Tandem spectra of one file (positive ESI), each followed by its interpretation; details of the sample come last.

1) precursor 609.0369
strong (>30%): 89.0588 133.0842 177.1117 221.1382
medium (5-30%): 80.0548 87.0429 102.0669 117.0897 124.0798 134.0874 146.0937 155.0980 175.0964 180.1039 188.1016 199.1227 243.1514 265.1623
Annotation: Small ions: 89.0588 C4H9O2+, 87.0429 C4H7O2+. Commonly read as 89.0588 (polyethylene glycol unit), though other structures fit. RT 4.1 min.

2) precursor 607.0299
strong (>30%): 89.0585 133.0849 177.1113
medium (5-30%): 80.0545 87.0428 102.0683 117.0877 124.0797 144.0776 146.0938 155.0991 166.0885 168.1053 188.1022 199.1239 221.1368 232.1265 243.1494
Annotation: Small ions: 89.0585 C4H9O2+, 87.0428 C4H7O2+. Commonly read as 89.0585 (polyethylene glycol unit), though other structures fit. RT 4.1 min.

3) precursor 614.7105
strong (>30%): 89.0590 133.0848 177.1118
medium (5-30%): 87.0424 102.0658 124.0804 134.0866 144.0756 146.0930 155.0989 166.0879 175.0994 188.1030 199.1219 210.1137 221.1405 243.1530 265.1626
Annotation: Small ions: 89.0590 C4H9O2+, 87.0424 C4H7O2+. Commonly read as 89.0590 (polyethylene glycol unit), though other structures fit. RT 4.1 min.

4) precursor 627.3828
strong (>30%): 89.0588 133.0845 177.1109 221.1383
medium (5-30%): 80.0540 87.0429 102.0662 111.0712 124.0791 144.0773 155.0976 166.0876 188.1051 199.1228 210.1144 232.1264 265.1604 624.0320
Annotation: Tentative composition C33H51N6O6+. Another ion of the same compound would help confirm this. Estimated probability 0.73. RT 4.1 min.
Assigned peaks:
  199.1228: C13H15N2+
  188.1051: C12H14NO+
  102.0662: C3H8N3O+
  87.0429: C4H7O2+

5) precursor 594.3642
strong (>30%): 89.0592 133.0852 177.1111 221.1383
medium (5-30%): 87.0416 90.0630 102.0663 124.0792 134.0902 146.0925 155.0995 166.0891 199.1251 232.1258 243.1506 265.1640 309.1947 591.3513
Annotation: Tentative composition C33H53O9+. What was isolated is the M+1 isotope of that ion. Estimated probability 0.53. RT 4.1 min.

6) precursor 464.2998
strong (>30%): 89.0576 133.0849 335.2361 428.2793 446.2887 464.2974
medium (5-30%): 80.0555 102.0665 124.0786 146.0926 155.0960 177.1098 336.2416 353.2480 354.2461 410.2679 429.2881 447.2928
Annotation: Tentative composition C26H42NO6+. Class: Steroids and steroid derivatives. Estimated probability 0.80. RT 4.1 min.
Assigned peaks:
  464.2974: C26H42NO6+ (precursor)
  446.2887: C26H40NO5+ (loss of H2O)
  428.2793: C26H38NO4+ (loss of 2 H2O)
  410.2679: C26H36NO3+ (loss of 3 H2O)
  353.2480: C24H33O2+
  335.2361: C24H31O+
Possible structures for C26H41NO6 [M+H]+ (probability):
  39% 7-oxo-glycodeoxycholate, CC(CCC(=O)NCC(=O)O)C1CCC2C3C(=O)CC4CC(O)CCC4(C)C3CC(O)C12C
  3% CC(CCC(=O)NCC(=O)O)C1CCC2C3C(O)CC4CC(O)CCC4(C)C3CC(=O)C12C (in silico)
  58% other

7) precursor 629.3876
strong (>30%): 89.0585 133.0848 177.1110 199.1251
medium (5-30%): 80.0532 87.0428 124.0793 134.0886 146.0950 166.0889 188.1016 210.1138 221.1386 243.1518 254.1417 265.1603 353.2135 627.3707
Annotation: Small ions: 89.0585 C4H9O2+, 87.0428 C4H7O2+. Commonly read as 89.0585 (polyethylene glycol unit), though other structures fit. RT 4.1 min.

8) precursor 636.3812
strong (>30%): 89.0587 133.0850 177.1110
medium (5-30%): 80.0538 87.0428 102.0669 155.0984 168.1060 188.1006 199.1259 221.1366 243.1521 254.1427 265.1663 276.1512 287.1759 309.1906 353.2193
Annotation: Small ions: 89.0587 C4H9O2+, 87.0428 C4H7O2+. Commonly read as 89.0587 (polyethylene glycol unit), though other structures fit. RT 4.1 min.

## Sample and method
Species: Homo sapiens
MS platform: maXis impact HD
This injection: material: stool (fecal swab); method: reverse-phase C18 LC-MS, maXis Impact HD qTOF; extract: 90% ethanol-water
Dataset: American Gut Phase 1 - Metabolomics
